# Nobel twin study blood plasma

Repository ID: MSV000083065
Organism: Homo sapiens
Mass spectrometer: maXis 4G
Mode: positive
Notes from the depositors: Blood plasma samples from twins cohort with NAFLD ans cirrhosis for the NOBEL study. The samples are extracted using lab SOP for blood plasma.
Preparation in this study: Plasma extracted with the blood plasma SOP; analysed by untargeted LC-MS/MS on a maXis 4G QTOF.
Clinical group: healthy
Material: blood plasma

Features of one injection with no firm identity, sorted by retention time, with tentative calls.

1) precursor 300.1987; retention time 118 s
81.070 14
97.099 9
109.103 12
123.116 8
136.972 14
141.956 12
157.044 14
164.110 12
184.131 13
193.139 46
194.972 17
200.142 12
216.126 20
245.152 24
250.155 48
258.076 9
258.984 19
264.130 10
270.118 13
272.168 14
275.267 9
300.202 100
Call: Neutral losses: C2H4 to 272.168. By mass alone: 123.116 C9H15+, 81.070 C6H9+. Formula: undetermined. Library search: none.

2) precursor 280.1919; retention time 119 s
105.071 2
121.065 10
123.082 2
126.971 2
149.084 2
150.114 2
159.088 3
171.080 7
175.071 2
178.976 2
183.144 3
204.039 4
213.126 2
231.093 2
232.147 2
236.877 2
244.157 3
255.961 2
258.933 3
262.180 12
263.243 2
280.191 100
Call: Ion C16H26NO3+, likely [M+H]+ of C16H25NO3; structure open.

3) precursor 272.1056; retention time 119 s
89.057 4
96.999 4
98.058 4
102.091 3
125.019 3
131.070 8 C6H11O3+
139.030 19
141.028 6
147.068 15 C9H9NO+•
163.009 4
163.984 4
166.039 7
166.073 3
170.096 3
182.033 7
187.099 5
194.042 4
236.086 6
254.095 100 C13H17ClNO2+
255.098 27
256.096 17
272.104 10 C13H19ClNO3+ precursor
Call: Ion C13H19ClNO3+, likely [M+H]+ of C13H18ClNO3; structure open.
Possible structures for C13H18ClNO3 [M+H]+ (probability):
CC(NC(C)(CO)CO)C(=O)c1cccc(Cl)c1 (in silico) 12%
CC1NC(C)(CO)COC1(O)c1cccc(Cl)c1 (in silico) 4%
2-(3-chlorophenyl)-4-hydroxy-3,5,5-trimethylmorpholin-2-ol, CC1N(O)C(C)(C)COC1(O)c1cccc(Cl)c1 3%
not listed 81%

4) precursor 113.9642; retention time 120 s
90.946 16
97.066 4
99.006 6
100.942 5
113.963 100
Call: Reads as inorganic or metal-containing ion. This scan alone may not settle the call.

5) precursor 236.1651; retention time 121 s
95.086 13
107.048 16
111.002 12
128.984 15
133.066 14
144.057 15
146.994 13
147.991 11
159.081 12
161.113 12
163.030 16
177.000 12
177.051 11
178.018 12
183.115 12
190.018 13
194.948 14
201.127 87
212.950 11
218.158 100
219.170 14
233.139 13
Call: The ion is C14H22NO2+.

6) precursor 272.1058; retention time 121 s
107.085 4
130.067 9
131.076 4
133.098 5
137.007 4
139.030 8 C8H8Cl+
141.027 9
147.067 9
167.023 6
178.069 6
182.033 4
184.034 10
194.076 4
196.053 4
198.055 6
206.070 6
212.098 7
237.110 4
254.094 100 C13H17ClNO2+
255.094 9
256.092 8
272.104 32 C13H19ClNO3+ precursor
Call: Ion C13H19ClNO3+, likely [M+H]+ of C13H18ClNO3; structure open.
Possible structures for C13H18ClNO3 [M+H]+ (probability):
CC(NC(C)(CO)CO)C(=O)c1cccc(Cl)c1 (in silico) 13%
not listed 87%

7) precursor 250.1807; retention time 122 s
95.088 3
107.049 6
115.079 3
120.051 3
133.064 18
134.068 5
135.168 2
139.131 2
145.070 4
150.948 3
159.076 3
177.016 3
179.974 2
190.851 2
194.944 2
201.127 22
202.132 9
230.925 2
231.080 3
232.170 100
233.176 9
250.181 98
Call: Neutral losses: H2O to 232.170. Formula candidates: C15H24NO2+, score 0.91. If right, neutral C15H23NO2, [M+H]+. Assuming C15H24NO2+: peaks explained: 232.170 C15H22NO+, 201.127 C14H17O+, 133.064 C9H9O+, 107.049 C7H7O+. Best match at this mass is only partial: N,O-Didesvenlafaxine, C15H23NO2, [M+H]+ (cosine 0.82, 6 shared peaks).

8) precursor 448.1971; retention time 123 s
86.059 6
90.093 5
130.107 5
149.089 6
153.075 9 C5H13O5+
161.132 5
163.112 7 C11H15O+
165.070 10 C13H9+
175.036 6
183.032 5
183.080 100 C13H11O+
184.087 38
199.075 9 C13H11O2+
204.864 7
206.963 5
209.133 5 C16H17+
242.047 7
276.871 12
294.884 6
336.873 9
359.112 12 C19H19O7+
378.041 6
Call: Best ion formula, uncertain: C23H30NO8+.

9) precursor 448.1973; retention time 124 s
82.943 2
106.965 2
120.867 2
153.067 2
155.086 3
165.069 12
166.073 2
170.049 2
183.036 2
183.081 100 C13H11O+
184.086 13
205.113 2
206.104 2
232.171 2
251.016 2
280.167 2
311.175 2
337.213 2
359.108 6
360.116 3
361.118 2
411.238 3
Call: Best ion formula, uncertain: C23H30NO8+. This scan alone may not settle the call.

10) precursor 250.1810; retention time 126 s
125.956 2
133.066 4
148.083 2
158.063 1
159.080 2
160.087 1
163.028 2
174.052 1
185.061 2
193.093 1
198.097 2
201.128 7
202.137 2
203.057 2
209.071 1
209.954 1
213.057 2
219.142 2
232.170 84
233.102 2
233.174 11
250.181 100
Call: Neutral losses: H2O to 232.170. Formula candidates: C15H24NO2+, score 0.92. If right, neutral C15H23NO2, [M+H]+. Assuming C15H24NO2+: peaks explained: 232.170 C15H22NO+, 201.128 C14H17O+, 133.066 C9H9O+. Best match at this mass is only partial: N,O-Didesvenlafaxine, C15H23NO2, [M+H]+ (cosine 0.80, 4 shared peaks).

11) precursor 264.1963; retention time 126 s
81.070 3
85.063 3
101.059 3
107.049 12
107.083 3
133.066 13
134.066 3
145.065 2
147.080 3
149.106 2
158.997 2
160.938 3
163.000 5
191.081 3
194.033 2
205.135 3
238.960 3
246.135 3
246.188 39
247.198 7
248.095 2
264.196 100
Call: The ion is C16H26NO2+.

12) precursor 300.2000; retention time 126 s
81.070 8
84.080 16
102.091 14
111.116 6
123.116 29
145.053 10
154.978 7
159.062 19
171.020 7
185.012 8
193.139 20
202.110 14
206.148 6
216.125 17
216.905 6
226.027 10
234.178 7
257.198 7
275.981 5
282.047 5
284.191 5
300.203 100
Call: By mass alone: 123.116 C9H15+, 81.070 C6H9+. Formula: undetermined. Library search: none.

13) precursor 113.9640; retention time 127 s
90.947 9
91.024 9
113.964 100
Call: Likely iron adduct ion: FeC2H4NO+. This scan alone may not settle the call.

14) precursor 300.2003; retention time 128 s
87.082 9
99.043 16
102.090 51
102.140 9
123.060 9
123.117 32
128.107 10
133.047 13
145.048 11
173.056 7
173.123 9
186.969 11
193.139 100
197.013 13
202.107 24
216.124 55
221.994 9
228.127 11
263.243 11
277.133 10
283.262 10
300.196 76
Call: By mass alone: 123.117 C9H15+. Formula: undetermined. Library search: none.

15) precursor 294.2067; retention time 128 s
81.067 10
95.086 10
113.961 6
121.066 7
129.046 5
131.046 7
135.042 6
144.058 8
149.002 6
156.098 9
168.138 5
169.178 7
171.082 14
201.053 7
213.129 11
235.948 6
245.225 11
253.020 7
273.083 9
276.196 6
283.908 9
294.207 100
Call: Best ion formula, uncertain: C17H28NO3+.

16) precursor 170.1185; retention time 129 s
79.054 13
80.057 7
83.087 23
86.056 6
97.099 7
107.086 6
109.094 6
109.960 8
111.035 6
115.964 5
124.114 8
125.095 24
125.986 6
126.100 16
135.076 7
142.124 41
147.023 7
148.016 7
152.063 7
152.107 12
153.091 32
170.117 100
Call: Best ion formula, uncertain: C9H16NO2+.

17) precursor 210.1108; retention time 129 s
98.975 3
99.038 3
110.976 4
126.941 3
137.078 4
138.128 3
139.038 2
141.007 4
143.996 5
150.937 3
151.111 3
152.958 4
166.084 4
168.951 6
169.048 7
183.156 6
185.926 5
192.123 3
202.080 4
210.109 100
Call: Best ion formula, uncertain: C9H17NNaO3+. This scan alone may not settle the call.

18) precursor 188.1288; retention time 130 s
79.056 2
81.069 5
83.084 3
84.958 2
93.069 5
97.101 7 C7H13+
105.930 2
109.103 2
124.111 2
125.095 10 C8H13O+
125.989 3
134.180 2
143.032 2
152.107 12 C9H14NO+
153.093 14
154.971 2
163.939 2
170.118 100 C9H16NO2+
170.994 3
171.121 7
181.955 3
188.130 7 C9H18NO3+ precursor
Call: Ion C9H18NO3+, likely [M+H]+ of C9H17NO3; structure open. This scan alone may not settle the call.

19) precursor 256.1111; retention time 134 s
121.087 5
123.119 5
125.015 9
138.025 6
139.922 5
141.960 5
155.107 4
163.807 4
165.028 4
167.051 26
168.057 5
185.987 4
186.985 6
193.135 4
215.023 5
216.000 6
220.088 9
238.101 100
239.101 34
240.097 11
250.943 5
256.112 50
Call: Best ion formula, uncertain: C13H19ClNO2+.

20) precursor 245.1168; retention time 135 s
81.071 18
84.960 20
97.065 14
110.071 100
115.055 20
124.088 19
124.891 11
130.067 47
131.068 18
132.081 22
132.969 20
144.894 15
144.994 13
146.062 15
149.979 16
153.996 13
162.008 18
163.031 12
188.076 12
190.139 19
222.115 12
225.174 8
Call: By mass alone: 115.055 C9H7+, 110.071 C5H8N3+, 97.065 C6H9O+, 81.071 C6H9+. Often a marker: 110.071 (histidine immonium); isomers are possible. Formula: undetermined. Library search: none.

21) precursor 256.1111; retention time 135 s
115.058 6
125.016 5 C7H6Cl+
132.083 7
139.078 5
147.074 5
166.043 12 C9H9ClN+
167.049 24
168.056 12
169.048 8
185.124 6
196.107 6
197.086 6
200.046 8
210.106 9
215.091 5
220.087 5
223.145 7
237.183 6
238.100 100 C13H17ClNO+
239.103 10
240.099 27
256.111 78 C13H19ClNO2+ precursor
Call: Ion C13H19ClNO2+, likely [M+H]+ of C13H18ClNO2; structure open.
Possible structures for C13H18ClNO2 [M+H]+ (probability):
Radafaxine, CC1NC(C)(C)COC1(O)c1cccc(Cl)c1 26%
hydroxybupropion, CC(NC(C)(C)CO)C(=O)c1cccc(Cl)c1 9%
not listed 65%

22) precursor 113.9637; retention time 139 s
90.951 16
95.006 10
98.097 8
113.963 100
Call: Likely iron adduct ion: FeC2H4NO+. This scan alone may not settle the call.
